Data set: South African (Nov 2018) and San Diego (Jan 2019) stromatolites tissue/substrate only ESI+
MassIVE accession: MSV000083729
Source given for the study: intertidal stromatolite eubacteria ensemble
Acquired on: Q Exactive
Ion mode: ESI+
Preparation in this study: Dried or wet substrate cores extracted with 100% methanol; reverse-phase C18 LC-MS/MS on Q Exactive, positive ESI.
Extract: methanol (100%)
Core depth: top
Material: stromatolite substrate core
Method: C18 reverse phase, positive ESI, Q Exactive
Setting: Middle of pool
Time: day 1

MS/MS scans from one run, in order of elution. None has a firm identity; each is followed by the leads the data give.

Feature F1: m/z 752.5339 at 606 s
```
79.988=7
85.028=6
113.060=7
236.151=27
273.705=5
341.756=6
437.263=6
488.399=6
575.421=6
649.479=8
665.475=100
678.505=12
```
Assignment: Low-mass fragments fit 113.060 C6H9O2+, 85.028 C4H5O2+. No formula scored well. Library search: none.

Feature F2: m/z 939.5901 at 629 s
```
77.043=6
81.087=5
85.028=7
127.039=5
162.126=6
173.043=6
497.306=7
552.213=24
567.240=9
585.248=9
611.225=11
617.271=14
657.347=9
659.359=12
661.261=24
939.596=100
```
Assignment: Low-mass fragments fit 127.039 C6H7O3+, 85.028 C4H5O2+. No formula scored well. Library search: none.

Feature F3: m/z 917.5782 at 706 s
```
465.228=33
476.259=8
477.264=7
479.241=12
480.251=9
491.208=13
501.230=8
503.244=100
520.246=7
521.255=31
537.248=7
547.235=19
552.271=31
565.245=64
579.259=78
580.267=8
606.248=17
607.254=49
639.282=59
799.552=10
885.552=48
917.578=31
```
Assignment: Best ion formula, uncertain: C56H77N4O7+.
Peak assignments: 476.259 C33H34NO2+ | 521.255 C32H33N4O3+ | 537.248 C32H33N4O4+ | 547.235 C33H31N4O4+ | 552.271 C30H38N3O7+ | 565.245 C33H33N4O5+ | 579.259 C34H35N4O5+ | 606.248 C37H36NO7+ | 607.254 C35H35N4O6+ | 639.282 C36H39N4O7+ | 885.552 C55H73N4O6+ | 917.578 precursor
Possible structures for C56H76N4O7 [M+H]+ (probability): C=Cc1c(C)c2cc3nc(c4c5nc(cc6[nH]c(cc1[nH]2)c(C)c6CC)C(C)=C5C(=O)OC4(OC)C(=O)OC)C(CCC(=O)OCC=C(C)CCCC(C)CCCC(C)CCCC(C)C)C3C (27%) | C=Cc1c2[nH]c(c1C)C=C1N=C(C(=C(O)C(=O)OC)C3=NC(=CC4=NC(=C2)C(C)=C4CC)C(C)=C3C(=O)OC)C(CCC(=O)OCC=C(C)CCCC(C)CCCC(C)CCCC(C)C)C1C (4%) | something else (69%)
